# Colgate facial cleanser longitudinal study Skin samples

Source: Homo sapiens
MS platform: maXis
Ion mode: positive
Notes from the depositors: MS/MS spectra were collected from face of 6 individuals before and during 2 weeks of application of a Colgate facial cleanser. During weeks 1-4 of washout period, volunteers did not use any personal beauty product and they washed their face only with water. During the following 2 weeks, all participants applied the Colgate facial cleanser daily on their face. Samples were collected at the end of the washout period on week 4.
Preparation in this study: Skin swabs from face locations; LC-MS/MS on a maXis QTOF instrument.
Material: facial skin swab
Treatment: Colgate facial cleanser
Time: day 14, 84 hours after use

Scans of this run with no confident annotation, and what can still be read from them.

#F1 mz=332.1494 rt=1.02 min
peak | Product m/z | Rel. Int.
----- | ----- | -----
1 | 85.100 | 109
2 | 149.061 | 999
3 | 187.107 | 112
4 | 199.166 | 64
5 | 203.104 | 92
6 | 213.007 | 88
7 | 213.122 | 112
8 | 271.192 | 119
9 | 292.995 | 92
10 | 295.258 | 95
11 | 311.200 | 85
Tentative composition C18H22NO5+. Some main peaks are unassigned, so the spectrum may be mixed.

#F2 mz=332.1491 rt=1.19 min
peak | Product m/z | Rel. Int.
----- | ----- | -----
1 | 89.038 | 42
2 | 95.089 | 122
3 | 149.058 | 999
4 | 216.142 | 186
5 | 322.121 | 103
Tentative composition C18H22NO5+. Some main peaks are unassigned, so the spectrum may be mixed.

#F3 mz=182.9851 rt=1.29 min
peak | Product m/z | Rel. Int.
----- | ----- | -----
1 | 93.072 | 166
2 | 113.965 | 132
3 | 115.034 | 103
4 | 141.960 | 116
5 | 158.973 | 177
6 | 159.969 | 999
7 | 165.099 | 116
Likely inorganic or metal-containing ion.

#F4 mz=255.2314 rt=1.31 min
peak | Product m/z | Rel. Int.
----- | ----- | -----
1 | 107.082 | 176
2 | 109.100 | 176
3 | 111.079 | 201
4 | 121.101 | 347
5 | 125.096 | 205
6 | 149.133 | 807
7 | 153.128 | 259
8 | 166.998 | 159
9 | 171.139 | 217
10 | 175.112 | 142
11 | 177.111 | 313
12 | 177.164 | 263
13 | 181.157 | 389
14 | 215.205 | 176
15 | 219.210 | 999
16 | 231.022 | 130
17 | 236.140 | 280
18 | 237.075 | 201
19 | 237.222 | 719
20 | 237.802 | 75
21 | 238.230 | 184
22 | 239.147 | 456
Likely formula C16H30O2 ([M+H]+, ion C16H31O2+).

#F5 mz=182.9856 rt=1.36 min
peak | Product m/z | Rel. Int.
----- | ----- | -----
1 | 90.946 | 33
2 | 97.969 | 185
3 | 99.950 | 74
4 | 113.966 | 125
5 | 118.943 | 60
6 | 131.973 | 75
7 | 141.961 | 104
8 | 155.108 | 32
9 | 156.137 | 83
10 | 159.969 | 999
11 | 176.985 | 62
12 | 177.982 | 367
Likely inorganic or metal-containing ion.

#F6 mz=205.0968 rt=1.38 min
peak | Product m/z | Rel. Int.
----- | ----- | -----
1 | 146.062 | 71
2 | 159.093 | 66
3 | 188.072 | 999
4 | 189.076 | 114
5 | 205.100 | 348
[M+H]+ of C11H12N2O2, probably Tryptophan, NC(Cc1c[nH]c2ccccc12)C(=O)O.
Ranked candidates for C11H12N2O2 [M+H]+: Tryptophan, NC(Cc1c[nH]c2ccccc12)C(=O)O 78%; something else 22%
Annotated peaks: 188.072 C11H10NO2+ (loss of NH3)

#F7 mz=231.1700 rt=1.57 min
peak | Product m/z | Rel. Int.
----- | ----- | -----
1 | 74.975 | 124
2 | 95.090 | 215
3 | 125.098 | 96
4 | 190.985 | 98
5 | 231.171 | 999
Tentative composition C11H23N2O3+. This scan alone may not settle the call.

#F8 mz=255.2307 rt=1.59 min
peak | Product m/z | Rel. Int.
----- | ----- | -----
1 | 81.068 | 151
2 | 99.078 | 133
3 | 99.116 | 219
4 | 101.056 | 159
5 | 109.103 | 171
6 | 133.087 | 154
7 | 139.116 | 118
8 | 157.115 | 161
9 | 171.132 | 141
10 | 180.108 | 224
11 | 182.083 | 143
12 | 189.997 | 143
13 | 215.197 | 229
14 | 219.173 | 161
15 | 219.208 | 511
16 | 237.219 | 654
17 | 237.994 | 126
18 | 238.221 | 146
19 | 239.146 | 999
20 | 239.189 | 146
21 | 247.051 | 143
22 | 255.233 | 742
Likely formula C16H30O2 ([M+H]+, ion C16H31O2+). Some main peaks are unassigned, so the spectrum may be mixed.

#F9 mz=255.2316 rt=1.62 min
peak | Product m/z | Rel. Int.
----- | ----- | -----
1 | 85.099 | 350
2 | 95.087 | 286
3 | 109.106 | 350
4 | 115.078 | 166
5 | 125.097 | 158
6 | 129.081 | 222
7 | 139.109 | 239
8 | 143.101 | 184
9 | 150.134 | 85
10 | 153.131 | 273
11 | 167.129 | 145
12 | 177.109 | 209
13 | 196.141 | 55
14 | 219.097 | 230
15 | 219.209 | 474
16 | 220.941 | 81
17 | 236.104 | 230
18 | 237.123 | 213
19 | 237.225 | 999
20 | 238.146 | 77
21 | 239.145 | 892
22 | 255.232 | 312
Likely formula C16H30O2 ([M+H]+, ion C16H31O2+). Some main peaks are unassigned, so the spectrum may be mixed.

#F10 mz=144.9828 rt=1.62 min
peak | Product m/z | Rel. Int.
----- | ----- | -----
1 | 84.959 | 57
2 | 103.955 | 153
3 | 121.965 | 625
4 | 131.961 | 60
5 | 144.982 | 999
Probably not a sample metabolite as such: chromium adduct ion, CrC2H7NO3+.

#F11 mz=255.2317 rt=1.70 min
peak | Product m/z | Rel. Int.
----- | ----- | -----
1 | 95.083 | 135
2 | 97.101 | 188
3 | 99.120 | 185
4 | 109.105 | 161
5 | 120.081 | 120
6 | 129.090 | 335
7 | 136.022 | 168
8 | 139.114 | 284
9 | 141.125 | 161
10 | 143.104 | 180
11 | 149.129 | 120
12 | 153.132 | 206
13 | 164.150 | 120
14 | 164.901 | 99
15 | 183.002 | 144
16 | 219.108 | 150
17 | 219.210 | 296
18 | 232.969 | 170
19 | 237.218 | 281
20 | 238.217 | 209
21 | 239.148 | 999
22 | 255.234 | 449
Precursor loses 2 H2O to 219.210. By mass alone: 97.101 C7H13+.

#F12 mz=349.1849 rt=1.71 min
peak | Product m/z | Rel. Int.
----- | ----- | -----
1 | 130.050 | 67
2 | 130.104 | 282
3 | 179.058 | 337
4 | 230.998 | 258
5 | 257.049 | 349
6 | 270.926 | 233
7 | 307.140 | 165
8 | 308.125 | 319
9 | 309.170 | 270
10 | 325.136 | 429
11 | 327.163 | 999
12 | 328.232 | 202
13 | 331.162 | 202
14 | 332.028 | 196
Precursor loses C3H6 to 307.140. By mass alone: 130.050 C5H8NO3+.

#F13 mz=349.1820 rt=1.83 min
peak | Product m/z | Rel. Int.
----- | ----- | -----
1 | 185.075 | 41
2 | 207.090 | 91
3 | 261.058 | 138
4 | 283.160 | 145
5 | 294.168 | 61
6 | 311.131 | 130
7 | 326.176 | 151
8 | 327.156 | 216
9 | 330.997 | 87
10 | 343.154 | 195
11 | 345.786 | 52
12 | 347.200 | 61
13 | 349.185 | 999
Tentative composition C18H23F2N4O+. This scan alone may not settle the call.

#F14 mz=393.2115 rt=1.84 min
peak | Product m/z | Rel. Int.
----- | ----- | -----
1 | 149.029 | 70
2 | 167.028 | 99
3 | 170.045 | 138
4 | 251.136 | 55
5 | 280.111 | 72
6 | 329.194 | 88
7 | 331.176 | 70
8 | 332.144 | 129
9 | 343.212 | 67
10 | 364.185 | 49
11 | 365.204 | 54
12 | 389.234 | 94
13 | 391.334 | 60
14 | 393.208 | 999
Tentative composition C16H34NaO9+. Another ion of the same compound would help confirm this.

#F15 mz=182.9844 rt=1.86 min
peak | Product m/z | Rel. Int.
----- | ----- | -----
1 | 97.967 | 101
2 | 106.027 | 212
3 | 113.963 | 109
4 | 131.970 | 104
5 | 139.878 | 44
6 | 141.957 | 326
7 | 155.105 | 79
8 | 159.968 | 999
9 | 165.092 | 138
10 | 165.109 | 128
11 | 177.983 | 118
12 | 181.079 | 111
Likely inorganic or metal-containing ion.

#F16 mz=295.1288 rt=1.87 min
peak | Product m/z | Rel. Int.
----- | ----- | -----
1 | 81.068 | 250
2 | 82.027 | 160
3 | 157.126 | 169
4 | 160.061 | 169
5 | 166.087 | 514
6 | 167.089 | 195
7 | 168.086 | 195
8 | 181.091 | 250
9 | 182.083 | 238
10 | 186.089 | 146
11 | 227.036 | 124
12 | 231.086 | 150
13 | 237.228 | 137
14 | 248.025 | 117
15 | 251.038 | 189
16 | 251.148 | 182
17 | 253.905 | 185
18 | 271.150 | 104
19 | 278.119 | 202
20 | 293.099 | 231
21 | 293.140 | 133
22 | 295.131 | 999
The ion is C14H19N2O5+. This scan alone may not settle the call.

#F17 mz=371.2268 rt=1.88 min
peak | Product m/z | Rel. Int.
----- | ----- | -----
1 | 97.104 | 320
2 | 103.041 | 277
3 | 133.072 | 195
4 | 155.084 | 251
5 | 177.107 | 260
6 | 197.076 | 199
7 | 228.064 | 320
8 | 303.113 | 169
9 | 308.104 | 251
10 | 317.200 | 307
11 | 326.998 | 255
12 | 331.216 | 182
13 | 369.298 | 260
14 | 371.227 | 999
Tentative composition C16H35O9+. This scan alone may not settle the call. Some main peaks are unassigned, so the spectrum may be mixed.

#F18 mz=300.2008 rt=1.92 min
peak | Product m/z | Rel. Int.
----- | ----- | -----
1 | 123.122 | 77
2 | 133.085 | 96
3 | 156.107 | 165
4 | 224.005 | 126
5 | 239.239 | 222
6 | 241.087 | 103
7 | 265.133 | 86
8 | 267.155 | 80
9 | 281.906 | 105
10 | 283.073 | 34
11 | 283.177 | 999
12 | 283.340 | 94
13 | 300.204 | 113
[M+NH4]+ of C12H26O7, probably Hexaethylene glycol, OCCOCCOCCOCCOCCOCCO. This scan alone may not settle the call.
Ranked candidates for C12H26O7 [M+NH4]+: Hexaethylene glycol, OCCOCCOCCOCCOCCOCCO 86%; something else 14%
Annotated peaks: 133.085 C6H13O3+ (*CCOCCOCCO); 283.177 C12H27O7+ (loss of NH3); 300.204 C12H30NO7+ precursor

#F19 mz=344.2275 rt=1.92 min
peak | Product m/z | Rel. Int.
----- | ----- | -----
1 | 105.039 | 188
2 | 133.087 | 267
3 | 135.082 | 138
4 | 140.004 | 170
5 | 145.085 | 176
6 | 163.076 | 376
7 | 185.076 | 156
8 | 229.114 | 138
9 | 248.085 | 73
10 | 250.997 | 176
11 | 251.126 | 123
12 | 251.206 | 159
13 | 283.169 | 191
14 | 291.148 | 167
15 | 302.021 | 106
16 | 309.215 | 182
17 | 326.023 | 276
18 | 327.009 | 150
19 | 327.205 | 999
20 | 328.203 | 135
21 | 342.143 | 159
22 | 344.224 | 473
The ion is C14H34NO8+. This scan alone may not settle the call.

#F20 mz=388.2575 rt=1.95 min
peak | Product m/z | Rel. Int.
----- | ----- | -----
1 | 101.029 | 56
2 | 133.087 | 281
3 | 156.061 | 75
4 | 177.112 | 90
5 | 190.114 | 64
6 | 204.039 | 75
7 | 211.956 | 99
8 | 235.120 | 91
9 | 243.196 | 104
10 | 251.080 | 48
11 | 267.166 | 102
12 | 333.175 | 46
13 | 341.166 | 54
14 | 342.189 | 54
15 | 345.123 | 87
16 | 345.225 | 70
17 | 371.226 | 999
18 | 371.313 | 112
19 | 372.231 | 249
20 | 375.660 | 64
Tentative composition C20H35N3NaO3+. This scan alone may not settle the call.

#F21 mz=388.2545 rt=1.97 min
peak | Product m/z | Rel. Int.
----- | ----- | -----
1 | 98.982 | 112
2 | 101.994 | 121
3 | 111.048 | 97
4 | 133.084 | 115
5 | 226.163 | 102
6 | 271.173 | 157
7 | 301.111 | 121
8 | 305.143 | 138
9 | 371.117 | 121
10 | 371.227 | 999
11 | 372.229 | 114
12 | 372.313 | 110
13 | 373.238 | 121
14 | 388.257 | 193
Tentative composition C20H35N3NaO3+. This scan alone may not settle the call.

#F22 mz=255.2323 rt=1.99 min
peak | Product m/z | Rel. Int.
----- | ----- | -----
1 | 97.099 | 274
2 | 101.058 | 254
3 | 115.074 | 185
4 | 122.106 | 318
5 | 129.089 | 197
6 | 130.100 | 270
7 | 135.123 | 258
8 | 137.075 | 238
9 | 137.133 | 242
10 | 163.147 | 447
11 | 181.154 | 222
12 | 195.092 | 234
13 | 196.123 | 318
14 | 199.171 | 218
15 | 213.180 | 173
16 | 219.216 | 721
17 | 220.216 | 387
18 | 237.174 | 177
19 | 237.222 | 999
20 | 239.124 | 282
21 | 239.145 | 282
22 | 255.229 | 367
Likely formula C16H30O2 ([M+H]+, ion C16H31O2+). Some main peaks are unassigned, so the spectrum may be mixed.
